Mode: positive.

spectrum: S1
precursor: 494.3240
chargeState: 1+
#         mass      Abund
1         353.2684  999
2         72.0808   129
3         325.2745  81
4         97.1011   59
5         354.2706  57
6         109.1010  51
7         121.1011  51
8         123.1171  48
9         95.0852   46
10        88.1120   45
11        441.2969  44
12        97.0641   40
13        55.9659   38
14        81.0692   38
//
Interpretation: Best ion formula, uncertain: C24H49NO7P+. Likely class: Glycerophospholipids. The spectrum may be mixed. It comes off at 3.1 min. Collision energy 30.
Peaks: 72.0808 = C4H10N+; 88.1120 = C5H14N+; 95.0852 = C7H11+; 97.0641 = C6H9O+; 97.1011 = C7H13+; 109.1010 = C8H13+; 121.1011 = C9H13+; 123.1171 = C9H15+; 353.2684 = C21H37O4+ (loss of C3H12NO3P); 441.2969 = C21H46O7P+ (loss of C3H3N)

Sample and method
Source: Caenorhabditis elegans
Instrument: Thermo Orbitrap ID-X Tribrid
Time: day 1 adult
Genotype: wild type
Medium: NGM plates with OP50, 51 mM NaCl
Material: whole worms (day 1 adults)
Method: positive mode lipidomics, C18
Sample: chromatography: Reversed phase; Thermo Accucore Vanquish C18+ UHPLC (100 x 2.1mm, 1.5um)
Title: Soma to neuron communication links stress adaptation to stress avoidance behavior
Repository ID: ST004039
